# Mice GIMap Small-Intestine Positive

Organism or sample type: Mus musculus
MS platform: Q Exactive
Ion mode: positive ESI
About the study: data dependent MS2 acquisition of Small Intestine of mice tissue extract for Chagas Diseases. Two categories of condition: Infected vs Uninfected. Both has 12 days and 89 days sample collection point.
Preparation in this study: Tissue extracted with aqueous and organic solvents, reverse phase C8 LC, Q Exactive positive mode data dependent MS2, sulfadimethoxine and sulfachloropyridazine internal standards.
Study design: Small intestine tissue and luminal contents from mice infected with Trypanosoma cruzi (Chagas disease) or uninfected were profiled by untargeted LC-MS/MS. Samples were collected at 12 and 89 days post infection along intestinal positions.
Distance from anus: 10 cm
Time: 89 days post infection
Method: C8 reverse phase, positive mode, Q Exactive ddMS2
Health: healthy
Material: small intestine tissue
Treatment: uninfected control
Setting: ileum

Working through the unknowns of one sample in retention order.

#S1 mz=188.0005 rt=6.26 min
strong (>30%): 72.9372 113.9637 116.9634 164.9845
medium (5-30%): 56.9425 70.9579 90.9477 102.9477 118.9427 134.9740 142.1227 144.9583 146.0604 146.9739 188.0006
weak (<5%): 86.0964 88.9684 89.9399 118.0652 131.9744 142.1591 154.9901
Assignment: Likely inorganic or metal-containing ion.

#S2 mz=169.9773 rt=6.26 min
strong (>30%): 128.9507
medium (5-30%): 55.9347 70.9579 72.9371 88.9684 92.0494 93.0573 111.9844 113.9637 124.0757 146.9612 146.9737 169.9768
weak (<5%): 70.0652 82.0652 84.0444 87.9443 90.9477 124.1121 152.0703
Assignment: Likely inorganic or metal-containing ion.

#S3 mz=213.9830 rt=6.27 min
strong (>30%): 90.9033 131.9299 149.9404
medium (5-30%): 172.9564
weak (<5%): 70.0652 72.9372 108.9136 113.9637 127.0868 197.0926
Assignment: Likely inorganic or metal-containing ion.

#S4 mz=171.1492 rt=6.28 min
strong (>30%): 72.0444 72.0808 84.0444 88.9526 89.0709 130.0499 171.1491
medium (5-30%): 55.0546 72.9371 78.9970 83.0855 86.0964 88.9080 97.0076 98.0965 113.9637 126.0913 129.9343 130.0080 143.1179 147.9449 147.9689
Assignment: Likely formula C9H18N2O ([M+H]+, ion C9H19N2O+).
Assigned peaks: 55.0546: C4H7+; 72.0444: C3H6NO+; 72.0808: C4H10N+; 83.0855: C6H11+; 84.0444: C4H6NO+; 86.0964: C5H12N+; 89.0709: C3H9N2O+; 98.0965: C6H12N+; 126.0913: C7H12NO+; 143.1179: C7H15N2O+; 171.1491: precursor
Chance of each structure for C9H18N2O [M+H]+: 30% 3-Cyclohexyl-1,1-dimethylurea, CN(C)C(=O)NC1CCCCC1; 70% none of these

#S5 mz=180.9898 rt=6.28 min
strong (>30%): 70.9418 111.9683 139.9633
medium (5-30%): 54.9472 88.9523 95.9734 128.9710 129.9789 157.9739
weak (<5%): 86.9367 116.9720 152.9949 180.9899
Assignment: Likely inorganic or metal-containing ion.

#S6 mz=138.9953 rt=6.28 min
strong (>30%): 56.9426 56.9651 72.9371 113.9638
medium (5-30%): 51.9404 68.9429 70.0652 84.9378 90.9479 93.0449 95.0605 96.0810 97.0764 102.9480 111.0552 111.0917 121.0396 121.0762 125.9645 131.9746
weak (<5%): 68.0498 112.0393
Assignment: Likely inorganic or metal-containing ion.

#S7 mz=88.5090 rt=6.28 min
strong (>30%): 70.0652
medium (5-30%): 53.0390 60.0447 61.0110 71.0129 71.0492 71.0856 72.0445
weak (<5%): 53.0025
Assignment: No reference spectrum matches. Formula: undetermined.

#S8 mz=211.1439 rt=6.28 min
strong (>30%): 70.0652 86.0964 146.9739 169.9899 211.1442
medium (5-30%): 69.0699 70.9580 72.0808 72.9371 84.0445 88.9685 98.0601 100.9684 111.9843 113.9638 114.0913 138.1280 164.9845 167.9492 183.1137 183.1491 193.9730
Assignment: Ion formula C11H19N2O2+; adduct and structure open. This scan alone may not settle the call.
